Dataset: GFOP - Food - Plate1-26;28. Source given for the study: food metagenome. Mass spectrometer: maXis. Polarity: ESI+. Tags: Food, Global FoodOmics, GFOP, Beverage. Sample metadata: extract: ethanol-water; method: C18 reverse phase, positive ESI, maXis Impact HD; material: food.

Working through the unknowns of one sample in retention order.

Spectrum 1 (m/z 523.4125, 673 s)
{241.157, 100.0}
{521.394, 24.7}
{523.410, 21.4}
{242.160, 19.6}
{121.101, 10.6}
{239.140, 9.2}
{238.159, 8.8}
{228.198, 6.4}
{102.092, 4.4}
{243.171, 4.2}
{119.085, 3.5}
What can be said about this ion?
Ion C33H56NaO3+, likely [M+Na]+ of C33H56O3; structure open.

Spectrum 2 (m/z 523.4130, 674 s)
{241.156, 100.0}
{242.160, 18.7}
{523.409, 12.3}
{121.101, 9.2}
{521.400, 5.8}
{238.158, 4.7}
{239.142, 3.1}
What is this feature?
Ion C33H56NaO3+, likely [M+Na]+ of C33H56O3; structure open. Confidence 0.89.
Assigned peaks: 523.409 precursor; 241.156 C15H22NaO+; 121.101 C9H13+

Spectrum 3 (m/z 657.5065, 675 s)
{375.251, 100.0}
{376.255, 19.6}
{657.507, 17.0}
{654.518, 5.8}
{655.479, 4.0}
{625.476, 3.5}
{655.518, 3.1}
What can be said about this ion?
Best ion formula, uncertain: C39H70NaO6+.
Assigned peaks: 657.507 precursor; 375.251 C21H36NaO4+

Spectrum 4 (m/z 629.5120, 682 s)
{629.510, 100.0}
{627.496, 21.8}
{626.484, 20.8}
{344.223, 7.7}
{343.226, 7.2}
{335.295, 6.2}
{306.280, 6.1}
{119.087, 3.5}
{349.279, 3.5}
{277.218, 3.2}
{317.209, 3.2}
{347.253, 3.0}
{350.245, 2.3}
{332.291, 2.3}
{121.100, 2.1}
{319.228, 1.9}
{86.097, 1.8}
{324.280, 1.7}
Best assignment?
Best ion formula, uncertain: C38H70NaO5+. Another ion of the same compound would help confirm this.

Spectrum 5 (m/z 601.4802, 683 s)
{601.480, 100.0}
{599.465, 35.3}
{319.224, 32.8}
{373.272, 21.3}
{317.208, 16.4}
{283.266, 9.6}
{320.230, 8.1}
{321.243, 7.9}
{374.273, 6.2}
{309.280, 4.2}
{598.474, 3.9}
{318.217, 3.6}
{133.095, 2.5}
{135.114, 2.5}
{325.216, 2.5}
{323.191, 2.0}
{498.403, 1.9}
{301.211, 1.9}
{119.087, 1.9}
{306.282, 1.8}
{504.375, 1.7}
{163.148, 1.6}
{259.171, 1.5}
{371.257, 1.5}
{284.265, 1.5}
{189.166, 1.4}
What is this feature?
Best ion formula, uncertain: C36H66NaO5+. Confidence 0.53.
Assigned peaks: 601.480 precursor; 373.272 C22H38NaO3+; 371.257 C22H36NaO3+; 321.243 C20H33O3+; 319.224 C18H32NaO3+; 317.208 C18H30NaO3+; 163.148 C12H19+

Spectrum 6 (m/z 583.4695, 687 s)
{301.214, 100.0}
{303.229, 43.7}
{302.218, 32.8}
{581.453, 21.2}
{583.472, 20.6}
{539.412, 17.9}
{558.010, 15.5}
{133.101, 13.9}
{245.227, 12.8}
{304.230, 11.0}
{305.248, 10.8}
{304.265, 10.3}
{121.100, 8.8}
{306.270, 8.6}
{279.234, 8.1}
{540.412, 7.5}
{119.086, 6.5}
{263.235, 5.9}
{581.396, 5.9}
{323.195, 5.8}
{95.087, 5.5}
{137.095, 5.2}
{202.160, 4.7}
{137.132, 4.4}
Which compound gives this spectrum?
Best ion formula, uncertain: C36H64NaO4+. A better scan would help confirm this. Confidence 0.79.
Assigned peaks: 583.472 precursor; 305.248 C20H33O2+; 303.229 C18H32NaO2+; 301.214 C18H30NaO2+; 263.235 C16H32NaO+; 245.227 C18H29+; 137.132 C10H17+; 133.101 C10H13+; 119.086 C9H11+

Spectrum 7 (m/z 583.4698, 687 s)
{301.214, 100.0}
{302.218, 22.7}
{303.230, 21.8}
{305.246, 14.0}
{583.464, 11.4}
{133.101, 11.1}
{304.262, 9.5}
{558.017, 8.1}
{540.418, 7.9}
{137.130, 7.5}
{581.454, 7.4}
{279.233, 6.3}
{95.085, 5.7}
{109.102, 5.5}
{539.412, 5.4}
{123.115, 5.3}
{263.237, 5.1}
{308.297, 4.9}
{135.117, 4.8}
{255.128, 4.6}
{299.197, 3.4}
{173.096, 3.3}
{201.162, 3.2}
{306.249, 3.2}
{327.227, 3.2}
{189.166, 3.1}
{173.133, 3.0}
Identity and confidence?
[M+Na]+ of C36H64O4; a weak lead is CCCCCC=CCC=CCC=CCCCCC(=O)OC(CCCCCC)CCCCCCCCCCC(=O)O or something close to it. Confidence 0.61.
Assigned peaks: 583.464 precursor; 305.246 C18H34NaO2+; 303.230 C18H32NaO2+; 301.214 C18H30NaO2+; 263.237 C18H31O+; 135.117 C10H15+; 133.101 C10H13+; 109.102 C8H13+; 95.085 C7H11+
Chance of each structure for C36H64O4 [M+Na]+: FAHFA 18:1/18:2, CCCCCC=CCC=CC(CCCCCCC(=O)O)OC(=O)CCCCCCCC=CCCCCCCCC (17%); CCCCCC=CCC=CCC=CCCCCC(=O)OC(CCCCCC)CCCCCCCCCCC(=O)O (11%); something else (72%)

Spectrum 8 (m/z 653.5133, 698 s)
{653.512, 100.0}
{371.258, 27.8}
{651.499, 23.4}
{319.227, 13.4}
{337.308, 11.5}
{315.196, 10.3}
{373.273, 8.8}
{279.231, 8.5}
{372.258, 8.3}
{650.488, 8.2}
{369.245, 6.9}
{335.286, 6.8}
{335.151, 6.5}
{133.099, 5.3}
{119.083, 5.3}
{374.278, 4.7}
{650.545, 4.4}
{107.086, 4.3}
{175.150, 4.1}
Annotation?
Tentative formulas, best first: C39H71N2NaO2P+ 0.24.
